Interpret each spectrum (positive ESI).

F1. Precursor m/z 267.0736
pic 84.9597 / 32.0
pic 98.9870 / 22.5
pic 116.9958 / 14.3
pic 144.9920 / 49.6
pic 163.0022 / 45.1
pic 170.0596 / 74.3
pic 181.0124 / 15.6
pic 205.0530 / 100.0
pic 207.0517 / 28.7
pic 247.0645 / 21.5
Composition C13H12N2NaO3+; not identified further. This scan alone may not settle the call. Some main peaks are unassigned, so the spectrum may be mixed. Eluted at 201 s.

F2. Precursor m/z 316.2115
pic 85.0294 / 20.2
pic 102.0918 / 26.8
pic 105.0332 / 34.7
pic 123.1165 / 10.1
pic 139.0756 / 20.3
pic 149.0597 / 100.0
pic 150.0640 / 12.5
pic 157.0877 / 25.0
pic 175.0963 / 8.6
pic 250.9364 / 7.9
Ion formula probably C16H30NO5+. (p = 0.80). Eluted at 142 s.
Assigned peaks: 85.0294: C4H5O2+; 102.0918: C5H12NO+; 105.0332: C7H5O+; 123.1165: C9H15+; 139.0756: C8H11O2+; 149.0597: C9H9O2+; 157.0877: C11H11N+•; 175.0963: C8H15O4+
Structure candidates for C16H26O5 [M+NH4]+, most likely first: CCCCCC(=O)CCC1C(O)CC(=O)C1CCC(=O)O: 10%; 13,14-dihydro-15-keto-tetranor Prostaglandin D2, CCCCCC(=O)CCC1C(=O)CC(O)C1CCC(=O)O: 7%; none of these: 83%

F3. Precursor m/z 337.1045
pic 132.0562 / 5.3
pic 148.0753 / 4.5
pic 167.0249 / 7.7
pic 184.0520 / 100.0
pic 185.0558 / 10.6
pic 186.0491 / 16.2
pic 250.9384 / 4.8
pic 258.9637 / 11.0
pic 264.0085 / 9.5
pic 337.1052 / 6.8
Tentatively Diethylene glycol dibenzoate, O=C(OCCOCCOC(=O)c1ccccc1)c1ccccc1 (C18H18O5, [M+Na]+). This ion alone may not settle the call. (p = 0.65). Eluted at 127 s.
Assigned peaks: 184.0520: C12H8O2+•; 337.1052: C18H18NaO5+ (precursor)

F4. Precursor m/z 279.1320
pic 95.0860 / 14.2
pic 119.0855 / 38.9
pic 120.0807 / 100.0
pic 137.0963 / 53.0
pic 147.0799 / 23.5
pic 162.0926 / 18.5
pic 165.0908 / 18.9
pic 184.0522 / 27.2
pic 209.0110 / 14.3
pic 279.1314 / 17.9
Ion C12H20N2NaO4+, likely [M+Na]+ of C12H20N2O4; structure open. This scan alone may not settle the call. (p = 0.90). Eluted at 179 s.
Assigned peaks: 95.0860: C7H11+; 119.0855: C9H11+; 120.0807: C8H10N+; 137.0963: C9H13O+; 147.0799: C10H11O+; 165.0908: C10H13O2+; 279.1314: C12H20N2NaO4+ (precursor)
Structure candidates for C12H20N2O4 [M+Na]+, most likely first: C=CCCCCC(=O)NC(CCC(N)=O)C(=O)O (in silico): 9%; N(2)-[(2E)-3-methylhex-2-enoyl]-glutamine, CCCC(C)=CC(=O)NC(CCC(N)=O)C(=O)O: 8%; none of these: 83%

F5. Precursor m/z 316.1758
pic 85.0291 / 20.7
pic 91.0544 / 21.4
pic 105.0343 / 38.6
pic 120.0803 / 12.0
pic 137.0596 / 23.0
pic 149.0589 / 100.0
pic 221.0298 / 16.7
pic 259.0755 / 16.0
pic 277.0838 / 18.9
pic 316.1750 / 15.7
Composition C15H26NO6+; not identified further. This scan alone may not settle the call. (p = 0.94). Eluted at 114 s.
Assigned peaks: 85.0291: C4H5O2+; 91.0544: C7H7+; 105.0343: C7H5O+; 120.0803: C8H10N+; 137.0596: C8H9O2+; 149.0589: C9H9O2+; 316.1750: C15H26NO6+ (precursor)

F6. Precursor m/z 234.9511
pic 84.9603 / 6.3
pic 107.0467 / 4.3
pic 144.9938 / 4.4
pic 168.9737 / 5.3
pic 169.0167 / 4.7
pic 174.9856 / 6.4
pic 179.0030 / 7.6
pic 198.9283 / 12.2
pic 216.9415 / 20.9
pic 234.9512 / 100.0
Likely inorganic or metal-containing ion. (p = 0.65). Eluted at 132 s.

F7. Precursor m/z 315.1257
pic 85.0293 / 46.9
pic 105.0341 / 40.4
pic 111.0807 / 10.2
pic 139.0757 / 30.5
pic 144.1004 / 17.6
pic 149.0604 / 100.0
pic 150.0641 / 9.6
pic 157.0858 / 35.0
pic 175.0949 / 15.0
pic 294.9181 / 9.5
Fragments with one fitting formula: 157.0858 C8H13O3+, 139.0757 C8H11O2+, 111.0807 C7H11O+. No confident formula. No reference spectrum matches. Eluted at 146 s.

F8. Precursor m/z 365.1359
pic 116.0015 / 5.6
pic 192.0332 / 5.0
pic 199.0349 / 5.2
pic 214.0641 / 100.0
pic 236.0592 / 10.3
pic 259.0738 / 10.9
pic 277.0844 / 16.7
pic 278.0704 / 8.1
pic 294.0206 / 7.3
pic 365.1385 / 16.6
Composition C20H22NaO5+; not identified further. This ion alone may not settle the call. Eluted at 120 s.

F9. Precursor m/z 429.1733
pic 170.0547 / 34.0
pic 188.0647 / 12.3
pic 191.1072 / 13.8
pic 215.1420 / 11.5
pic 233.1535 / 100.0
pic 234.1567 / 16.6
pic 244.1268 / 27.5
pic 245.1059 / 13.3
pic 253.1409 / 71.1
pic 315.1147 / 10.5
Composition C18H30NaO10+; not identified further. This scan alone may not settle the call. (p = 0.96). Eluted at 216 s.
Assigned peaks: 191.1072: C12H15O2+; 233.1535: C15H21O2+; 253.1409: C12H22NaO4+

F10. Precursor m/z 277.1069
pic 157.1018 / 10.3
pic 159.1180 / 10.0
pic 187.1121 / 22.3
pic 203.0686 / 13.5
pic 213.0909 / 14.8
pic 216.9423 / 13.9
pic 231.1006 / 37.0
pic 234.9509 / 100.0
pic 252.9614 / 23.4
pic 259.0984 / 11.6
Ion C15H17O5+, likely [M+H]+ of C15H16O5; structure open. Some main peaks are unassigned, so the spectrum may be mixed. Eluted at 188 s.

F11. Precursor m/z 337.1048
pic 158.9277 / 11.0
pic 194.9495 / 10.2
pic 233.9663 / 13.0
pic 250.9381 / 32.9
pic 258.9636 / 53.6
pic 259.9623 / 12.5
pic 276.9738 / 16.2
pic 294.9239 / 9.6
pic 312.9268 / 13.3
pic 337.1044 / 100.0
Ion formula probably C18H18NaO5+. This scan alone may not settle the call. Some main peaks are unassigned, so the spectrum may be mixed. Eluted at 221 s.

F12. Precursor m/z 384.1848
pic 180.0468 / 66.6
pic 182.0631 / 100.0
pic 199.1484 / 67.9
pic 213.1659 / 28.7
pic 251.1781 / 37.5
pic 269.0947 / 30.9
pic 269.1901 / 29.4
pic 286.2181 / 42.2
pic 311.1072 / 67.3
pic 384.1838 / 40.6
Ion formula probably C19H30NO5S+. This scan alone may not settle the call. Eluted at 160 s.

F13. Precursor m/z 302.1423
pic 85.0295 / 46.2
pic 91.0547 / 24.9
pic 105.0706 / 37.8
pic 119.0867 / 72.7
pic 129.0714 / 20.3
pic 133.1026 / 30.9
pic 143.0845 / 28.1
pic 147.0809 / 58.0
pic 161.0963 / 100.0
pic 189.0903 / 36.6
Ion formula probably C14H24NO4S+. (p = 0.50). Eluted at 199 s.
Assigned peaks: 91.0547: C7H7+; 105.0706: C8H9+; 147.0809: C10H11O+; 161.0963: C11H13O+; 189.0903: C12H13O2+

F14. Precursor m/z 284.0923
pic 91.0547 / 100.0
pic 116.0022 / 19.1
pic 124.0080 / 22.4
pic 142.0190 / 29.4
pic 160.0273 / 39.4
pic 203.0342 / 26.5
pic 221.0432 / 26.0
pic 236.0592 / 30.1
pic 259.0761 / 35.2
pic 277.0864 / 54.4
Fragments with one fitting formula: 91.0547 C7H7+. Commonly read as 91.0547 (benzyl or tropylium), though other structures fit. No confident formula. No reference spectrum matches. Eluted at 107 s.

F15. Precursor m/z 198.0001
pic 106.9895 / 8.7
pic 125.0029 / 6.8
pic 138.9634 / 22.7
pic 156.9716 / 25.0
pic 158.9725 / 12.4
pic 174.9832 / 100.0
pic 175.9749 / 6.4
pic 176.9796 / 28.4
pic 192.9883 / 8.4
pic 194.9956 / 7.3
Likely inorganic or metal-containing ion. (p = 0.80). Eluted at 119 s.

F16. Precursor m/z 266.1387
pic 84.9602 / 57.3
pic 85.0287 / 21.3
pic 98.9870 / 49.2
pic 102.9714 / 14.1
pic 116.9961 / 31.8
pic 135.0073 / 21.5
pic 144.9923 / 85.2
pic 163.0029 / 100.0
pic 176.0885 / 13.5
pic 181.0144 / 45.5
Ion formula probably C14H20NO4+. Some main peaks are unassigned, so the spectrum may be mixed. Eluted at 137 s.

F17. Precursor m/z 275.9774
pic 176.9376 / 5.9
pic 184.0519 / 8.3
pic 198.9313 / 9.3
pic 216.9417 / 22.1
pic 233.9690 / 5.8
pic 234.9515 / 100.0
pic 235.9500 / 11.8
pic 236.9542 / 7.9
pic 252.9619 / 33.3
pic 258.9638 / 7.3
Likely inorganic or metal-containing ion. (p = 0.80). Eluted at 139 s.

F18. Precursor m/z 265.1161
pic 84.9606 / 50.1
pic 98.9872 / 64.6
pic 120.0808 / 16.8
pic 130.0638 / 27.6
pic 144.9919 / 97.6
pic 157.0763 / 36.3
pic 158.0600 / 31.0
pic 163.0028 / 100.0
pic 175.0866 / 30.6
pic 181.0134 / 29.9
Composition C11H18N2NaO4+; not identified further. This ion alone may not settle the call. Some main peaks are unassigned, so the spectrum may be mixed. Eluted at 126 s.

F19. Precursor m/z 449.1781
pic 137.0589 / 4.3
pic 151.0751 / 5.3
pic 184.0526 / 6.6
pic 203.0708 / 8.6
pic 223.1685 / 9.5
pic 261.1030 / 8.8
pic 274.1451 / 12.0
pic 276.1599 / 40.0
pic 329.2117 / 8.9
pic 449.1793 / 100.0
Composition C21H30NaO9+; not identified further. This ion alone may not settle the call. Eluted at 220 s.

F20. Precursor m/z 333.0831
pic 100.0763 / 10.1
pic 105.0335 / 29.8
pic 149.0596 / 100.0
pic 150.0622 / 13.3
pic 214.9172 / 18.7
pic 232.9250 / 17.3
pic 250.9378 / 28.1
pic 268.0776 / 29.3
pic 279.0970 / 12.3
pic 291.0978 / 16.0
Likely calcium adduct ion: CaC14H19N3O2S+. (p = 0.56). Eluted at 113 s.

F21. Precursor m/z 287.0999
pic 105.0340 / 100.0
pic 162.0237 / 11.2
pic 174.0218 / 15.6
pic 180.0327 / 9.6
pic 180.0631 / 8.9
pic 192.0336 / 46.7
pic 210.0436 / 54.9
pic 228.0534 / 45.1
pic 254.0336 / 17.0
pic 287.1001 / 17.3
Phenylacetylglutamine, NC(=O)CCC(NC(=O)Cc1ccccc1)C(=O)O; C13H16N2O4, [M+Na]+. No standard was run. Some main peaks are unassigned, so the spectrum may be mixed. Eluted at 91 s.

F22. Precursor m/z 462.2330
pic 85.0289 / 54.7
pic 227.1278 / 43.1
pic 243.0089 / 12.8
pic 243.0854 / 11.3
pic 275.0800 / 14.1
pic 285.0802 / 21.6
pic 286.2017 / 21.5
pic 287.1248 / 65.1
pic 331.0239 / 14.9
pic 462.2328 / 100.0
Losses from the precursor: C6H8O6 to 286.2017. Fragments with one fitting formula: 85.0289 C4H5O2+. No confident formula. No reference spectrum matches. Eluted at 199 s.

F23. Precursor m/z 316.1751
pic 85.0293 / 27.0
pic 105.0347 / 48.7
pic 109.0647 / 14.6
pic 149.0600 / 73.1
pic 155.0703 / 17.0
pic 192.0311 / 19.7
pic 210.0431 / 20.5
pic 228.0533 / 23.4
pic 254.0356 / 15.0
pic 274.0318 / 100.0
Composition C15H26NO6+; not identified further. This scan alone may not settle the call. Some main peaks are unassigned, so the spectrum may be mixed. Eluted at 85 s.

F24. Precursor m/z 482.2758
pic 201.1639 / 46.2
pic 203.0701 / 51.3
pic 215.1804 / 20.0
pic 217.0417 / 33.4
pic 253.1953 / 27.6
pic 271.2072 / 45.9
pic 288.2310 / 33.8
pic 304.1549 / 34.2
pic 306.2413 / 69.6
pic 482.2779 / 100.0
Ion C25H40NO8+, likely [M+H]+ of C25H39NO8; structure open. Likely class: Steroids and steroid derivatives. (p = 0.87). Eluted at 197 s.
Assigned peaks: 201.1639: C15H21+; 203.0701: C12H11O3+; 215.1804: C16H23+; 253.1953: C19H25+; 304.1549: C17H22NO4+; 482.2779: C25H40NO8+ (precursor)

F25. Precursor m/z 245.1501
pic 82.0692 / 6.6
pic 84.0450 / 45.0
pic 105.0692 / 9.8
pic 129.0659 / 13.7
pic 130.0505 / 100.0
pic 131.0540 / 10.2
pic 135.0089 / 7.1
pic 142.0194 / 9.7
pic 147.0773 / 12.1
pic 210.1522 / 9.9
Likely hexanoylglutamine, CCCCCC(=O)NC(CCC(N)=O)C(=O)O (C11H20N2O4, [M+H]+). (p = 0.74). Eluted at 157 s.
Assigned peaks: 84.0450: C4H6NO+; 105.0692: C8H9+; 129.0659: C5H9N2O2+; 130.0505: C5H8NO3+ from *C(CCC(N)=O)C(=O)O; 147.0773: C5H11N2O3+ from *NC(CCC(N)=O)C(=O)O
Structure candidates for C11H20N2O4 [M+H]+, most likely first: hexanoylglutamine, CCCCCC(=O)NC(CCC(N)=O)C(=O)O: 74%; none of these: 26%

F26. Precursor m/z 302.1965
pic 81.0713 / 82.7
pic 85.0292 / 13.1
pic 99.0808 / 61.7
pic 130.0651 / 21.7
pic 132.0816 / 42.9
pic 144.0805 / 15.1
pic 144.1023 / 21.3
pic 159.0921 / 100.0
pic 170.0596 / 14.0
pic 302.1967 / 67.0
Ion formula probably C15H28NO5+. This scan alone may not settle the call. Eluted at 165 s.

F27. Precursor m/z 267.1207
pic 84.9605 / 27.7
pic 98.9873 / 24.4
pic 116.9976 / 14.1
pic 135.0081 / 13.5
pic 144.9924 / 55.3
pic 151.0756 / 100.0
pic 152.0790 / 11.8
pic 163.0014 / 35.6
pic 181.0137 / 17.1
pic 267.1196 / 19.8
Ion formula probably C12H20NaO5+. This ion alone may not settle the call. Some main peaks are unassigned, so the spectrum may be mixed. Eluted at 220 s.

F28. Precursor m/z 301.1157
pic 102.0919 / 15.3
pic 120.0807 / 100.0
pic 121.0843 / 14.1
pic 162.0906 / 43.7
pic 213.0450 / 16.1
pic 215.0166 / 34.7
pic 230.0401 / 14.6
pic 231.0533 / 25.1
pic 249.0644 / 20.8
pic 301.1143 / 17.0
Ion formula probably C14H18N2NaO4+. (p = 0.55). Eluted at 177 s.
Assigned peaks: 102.0919: C5H12NO+; 120.0807: C8H10N+; 162.0906: C10H12NO+; 301.1143: C14H18N2NaO4+ (precursor)

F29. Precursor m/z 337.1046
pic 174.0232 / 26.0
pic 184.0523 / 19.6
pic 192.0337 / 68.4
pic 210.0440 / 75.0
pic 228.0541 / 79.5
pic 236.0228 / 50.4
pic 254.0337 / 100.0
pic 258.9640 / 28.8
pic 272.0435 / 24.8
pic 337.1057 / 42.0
Tentative formulas, best first: C13H22O8P+ (score 0.23, explains 61%). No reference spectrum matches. Eluted at 97 s.

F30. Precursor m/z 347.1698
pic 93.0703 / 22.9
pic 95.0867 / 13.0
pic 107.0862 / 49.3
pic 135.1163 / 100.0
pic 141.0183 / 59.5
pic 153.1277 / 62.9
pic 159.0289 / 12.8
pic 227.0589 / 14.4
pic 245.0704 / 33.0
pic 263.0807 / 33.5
Ion C16H27O8+, likely [M+H]+ of C16H26O8; structure open. (p = 0.84). Eluted at 213 s.
Assigned peaks: 93.0703: C7H9+; 107.0862: C8H11+; 135.1163: C10H15+; 141.0183: C6H5O4+; 153.1277: C10H17O+; 159.0289: C6H7O5+

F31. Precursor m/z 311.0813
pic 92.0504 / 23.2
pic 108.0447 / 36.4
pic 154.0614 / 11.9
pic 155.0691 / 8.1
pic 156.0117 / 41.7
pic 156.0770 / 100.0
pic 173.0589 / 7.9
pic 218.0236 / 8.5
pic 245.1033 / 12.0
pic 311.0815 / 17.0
Likely Sulfadimethoxine, COc1cc(NS(=O)(=O)c2ccc(N)cc2)nc(OC)n1 (C12H14N4O4S, [M+H]+). Likely class: Benzene and substituted derivatives. (p = 0.79). Eluted at 230 s.
Assigned peaks: 92.0504: C6H6N+ from *c1ccc(N)cc1; 108.0447: C6H6NO+; 154.0614: C6H8N3O2+ from *Nc1cc(OC)nc(OC)n1; 156.0117: C6H6NO2S+ from *S(=O)(=O)c1ccc(N)cc1; 156.0770: C6H10N3O2+ from *Nc1cc(OC)nc(OC)n1; 218.0236: C6H8N3O4S+ from *S(=O)(=O)Nc1cc(OC)nc(OC)n1; 245.1033: C12H13N4O2+ (H2O2S lost); 311.0815: C12H15N4O4S+ (precursor)
Structure candidates for C12H14N4O4S [M+H]+, most likely first: Sulfadimethoxine, COc1cc(NS(=O)(=O)c2ccc(N)cc2)nc(OC)n1: 79%; sulphamoprine, COc1cc(OC)nc(NS(=O)(=O)c2ccc(N)cc2)n1: 9%; Sulfadoxine, COc1ncnc(NS(=O)(=O)c2ccc(N)cc2)c1OC: 5%; none of these: 7%

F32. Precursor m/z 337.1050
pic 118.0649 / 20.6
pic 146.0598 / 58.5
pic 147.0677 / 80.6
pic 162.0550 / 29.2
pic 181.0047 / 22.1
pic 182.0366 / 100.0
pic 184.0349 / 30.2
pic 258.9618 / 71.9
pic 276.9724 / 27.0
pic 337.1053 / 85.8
Ion formula probably C18H18NaO5+. This ion alone may not settle the call. Some main peaks are unassigned, so the spectrum may be mixed. Eluted at 160 s.

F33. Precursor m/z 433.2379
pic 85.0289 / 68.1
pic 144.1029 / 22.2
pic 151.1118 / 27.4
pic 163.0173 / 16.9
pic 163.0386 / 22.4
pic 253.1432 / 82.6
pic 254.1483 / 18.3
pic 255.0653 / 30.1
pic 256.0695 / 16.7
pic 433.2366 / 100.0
Ion formula probably C20H37N2O6S+. This scan alone may not settle the call. (p = 0.70). Eluted at 198 s.
Assigned peaks: 85.0289: C4H5O2+; 144.1029: C7H14NO2+; 151.1118: C10H15O+; 163.0386: C9H7O3+; 253.1432: C14H21O4+; 255.0653: C7H15N2O6S+; 433.2366: C20H37N2O6S+ (precursor)

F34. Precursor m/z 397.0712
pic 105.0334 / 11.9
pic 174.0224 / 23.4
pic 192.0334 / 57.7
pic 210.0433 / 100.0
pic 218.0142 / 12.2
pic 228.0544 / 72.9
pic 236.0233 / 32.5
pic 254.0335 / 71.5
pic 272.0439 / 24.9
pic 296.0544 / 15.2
No confident formula. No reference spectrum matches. Eluted at 89 s.

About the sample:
Species: Homo sapiens
Instrument: impact
Sample: clinical group: non-type 1 diabetes; method: C18 RP-UHPLC, positive mode, Bruker Maxis Impact; material: Urine
Project: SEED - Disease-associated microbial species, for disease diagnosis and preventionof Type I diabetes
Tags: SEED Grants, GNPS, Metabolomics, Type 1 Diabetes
